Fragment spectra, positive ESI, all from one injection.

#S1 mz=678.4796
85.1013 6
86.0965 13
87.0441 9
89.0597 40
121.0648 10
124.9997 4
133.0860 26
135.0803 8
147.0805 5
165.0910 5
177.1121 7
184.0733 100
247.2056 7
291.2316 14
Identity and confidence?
By mass alone: 89.0597 C4H9O2+, 87.0441 C4H7O2+, 86.0965 C5H12N+, 85.1013 C6H13+. Often a marker: 89.0597 (polyethylene glycol unit); isomers are possible. No confident formula. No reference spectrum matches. tR 337 s.

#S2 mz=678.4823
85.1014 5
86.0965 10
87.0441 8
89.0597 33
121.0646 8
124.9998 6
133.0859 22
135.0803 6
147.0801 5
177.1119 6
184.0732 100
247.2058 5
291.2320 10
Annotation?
By mass alone: 89.0597 C4H9O2+, 87.0441 C4H7O2+, 86.0965 C5H12N+. Often a marker: 89.0597 (polyethylene glycol unit); isomers are possible. No confident formula. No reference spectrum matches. tR 337 s.

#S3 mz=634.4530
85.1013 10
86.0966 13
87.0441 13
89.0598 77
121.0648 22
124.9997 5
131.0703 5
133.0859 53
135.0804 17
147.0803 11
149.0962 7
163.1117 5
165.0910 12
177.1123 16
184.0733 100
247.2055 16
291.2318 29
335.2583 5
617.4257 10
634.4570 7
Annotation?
By mass alone: 89.0598 C4H9O2+, 87.0441 C4H7O2+, 86.0966 C5H12N+, 85.1013 C6H13+. Often a marker: 89.0598 (polyethylene glycol unit); isomers are possible. No confident formula. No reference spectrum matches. tR 339 s.

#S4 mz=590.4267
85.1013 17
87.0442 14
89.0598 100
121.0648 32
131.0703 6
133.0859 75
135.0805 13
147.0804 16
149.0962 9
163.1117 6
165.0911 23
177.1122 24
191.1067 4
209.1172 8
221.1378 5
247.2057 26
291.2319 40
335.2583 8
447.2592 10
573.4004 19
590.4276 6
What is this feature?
Losses from the precursor: NH3 to 573.4004. Main product ions: 291.2319 C19H31O2+, 121.0648 C8H9O+. [M+NH4]+ of C31H56O9; a weak lead is CCCCCCCCCc1ccc(OCCOCCOCCOCCOCCOCCOCCOCCO)cc1 or something close to it. Likely class: Phenol ethers. (p = 0.52). tR 339 s.
Possible structures for C31H56O9 [M+NH4]+ (probability): CCCCCCCCCc1ccc(OCCOCCOCCOCCOCCOCCOCCOCCO)cc1 30% | CCCCCCC(C)(C)c1ccc(OCCOCCOCCOCCOCCOCCOCCOCCO)cc1 20% | not listed 50%

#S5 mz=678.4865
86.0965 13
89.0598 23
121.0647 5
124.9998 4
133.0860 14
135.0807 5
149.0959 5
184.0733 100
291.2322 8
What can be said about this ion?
By mass alone: 89.0598 C4H9O2+, 86.0965 C5H12N+. Often a marker: 89.0598 (polyethylene glycol unit); isomers are possible. No confident formula. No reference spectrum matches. tR 339 s.

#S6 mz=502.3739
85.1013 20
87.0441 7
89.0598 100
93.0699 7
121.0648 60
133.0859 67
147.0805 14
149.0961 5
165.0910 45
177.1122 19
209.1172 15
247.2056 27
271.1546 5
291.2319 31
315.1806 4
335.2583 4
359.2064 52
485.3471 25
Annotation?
Losses from the precursor: NH3 to 485.3471. Main product ions: 485.3471 C27H49O7+, 359.2064 C18H31O7+, 247.2056 C17H27O+, 165.0910 C10H13O2+, 121.0648 C8H9O+, 85.1013 C6H13+. [M+NH4]+ of C27H48O7; a weak lead is CCCCCCCCCc1ccc(OCCOCCOCCOCCOCCOCCO)cc1 or something close to it. Likely class: Benzene and substituted derivatives. (p = 0.51). tR 340 s.
Possible structures for C27H48O7 [M+NH4]+ (probability): CCCCCCC(C)(C)c1ccc(OCCOCCOCCOCCOCCOCCO)cc1 21% | CCCCCCCCCc1ccc(OCCOCCOCCOCCOCCOCCO)cc1 14% | not listed 65%

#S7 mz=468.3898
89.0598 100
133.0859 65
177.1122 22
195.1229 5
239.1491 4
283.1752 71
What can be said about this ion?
Peaks explained: 283.1752 C12H27O7+, 239.1491 C10H23O6+, 195.1229 C8H19O5+. Likely formula C24H50O7 ([M+NH4]+, ion C24H54NO7+). Likely class: Organooxygen compounds. (p = 0.84). tR 340 s.
Possible structures for C24H50O7 [M+NH4]+ (probability): Hexaethylene glycol monododecyl ether, CCCCCCCCCCCCOCCOCCOCCOCCOCCOCCO 38% | CCCCCCCCCCC(C)OCCOCCOCCOCCOCCOCCO (in silico) 5% | not listed 57%

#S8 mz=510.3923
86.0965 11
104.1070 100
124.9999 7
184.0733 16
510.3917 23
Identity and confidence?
Main product ions: 124.9999 C2H6O4P+, 104.1070 C5H14NO+, 86.0965 C5H12N+. Probably LPC O-18:0, C26H56NO6P, as [M+H]+. (p = 0.77). tR 341 s.

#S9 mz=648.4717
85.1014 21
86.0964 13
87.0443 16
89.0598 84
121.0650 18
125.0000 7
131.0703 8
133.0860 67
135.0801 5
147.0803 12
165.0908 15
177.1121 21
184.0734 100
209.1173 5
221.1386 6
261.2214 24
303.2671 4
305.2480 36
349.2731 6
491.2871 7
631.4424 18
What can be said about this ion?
Losses from the precursor: NH3 to 631.4424. By mass alone: 89.0598 C4H9O2+, 87.0443 C4H7O2+, 86.0964 C5H12N+, 85.1014 C6H13+. Often a marker: 89.0598 (polyethylene glycol unit); isomers are possible. No confident formula. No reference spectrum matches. tR 342 s.

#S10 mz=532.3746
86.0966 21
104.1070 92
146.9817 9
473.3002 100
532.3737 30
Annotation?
Losses from the precursor: C3H9N to 473.3002. Assigned ions: 473.3002 C23H47NaO6P+, 104.1070 C5H14NO+. Probably LPC O-18:0, C26H56NO6P, as [M+Na]+. (p = 0.84). tR 342 s.

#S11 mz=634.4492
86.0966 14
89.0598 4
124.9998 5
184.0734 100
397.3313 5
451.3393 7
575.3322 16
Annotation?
Probably PC 25:1, C33H64NO8P, as [M+H]+. Another ion of the same compound would help confirm this. (p = 0.79). tR 343 s.

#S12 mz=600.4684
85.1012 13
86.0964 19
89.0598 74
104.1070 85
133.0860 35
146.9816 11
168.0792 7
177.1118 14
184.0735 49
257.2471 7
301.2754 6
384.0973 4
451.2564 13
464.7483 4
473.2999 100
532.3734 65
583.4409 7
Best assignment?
By mass alone: 104.1070 C5H14NO+, 89.0598 C4H9O2+, 86.0964 C5H12N+, 85.1012 C6H13+. Often a marker: 104.1070 (choline), 89.0598 (polyethylene glycol unit); isomers are possible. No confident formula. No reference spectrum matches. tR 344 s.

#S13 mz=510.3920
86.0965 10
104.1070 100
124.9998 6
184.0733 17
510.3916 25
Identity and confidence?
Fragments: 124.9998 C2H6O4P+, 104.1070 C5H14NO+, 86.0965 C5H12N+. Probably LPC O-18:0, C26H56NO6P, as [M+H]+. (p = 0.77). tR 347 s.

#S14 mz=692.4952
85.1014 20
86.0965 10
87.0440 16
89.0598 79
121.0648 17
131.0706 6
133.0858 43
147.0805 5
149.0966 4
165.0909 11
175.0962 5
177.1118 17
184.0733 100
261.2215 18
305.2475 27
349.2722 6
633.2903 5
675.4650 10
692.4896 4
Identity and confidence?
By mass alone: 89.0598 C4H9O2+, 87.0440 C4H7O2+, 86.0965 C5H12N+, 85.1014 C6H13+. Often a marker: 89.0598 (polyethylene glycol unit); isomers are possible. No confident formula. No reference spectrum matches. tR 347 s.

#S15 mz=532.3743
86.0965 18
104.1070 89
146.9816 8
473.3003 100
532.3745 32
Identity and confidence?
Losses from the precursor: C3H9N to 473.3003. Peaks explained: 473.3003 C23H47NaO6P+, 104.1070 C5H14NO+, 86.0965 C5H12N+. Probably LPC O-18:0, C26H56NO6P, as [M+Na]+. (p = 0.84). tR 348 s.

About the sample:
Sample origin: Tunicata
Acquired on: 6545 Q-TOF LC/MS
Study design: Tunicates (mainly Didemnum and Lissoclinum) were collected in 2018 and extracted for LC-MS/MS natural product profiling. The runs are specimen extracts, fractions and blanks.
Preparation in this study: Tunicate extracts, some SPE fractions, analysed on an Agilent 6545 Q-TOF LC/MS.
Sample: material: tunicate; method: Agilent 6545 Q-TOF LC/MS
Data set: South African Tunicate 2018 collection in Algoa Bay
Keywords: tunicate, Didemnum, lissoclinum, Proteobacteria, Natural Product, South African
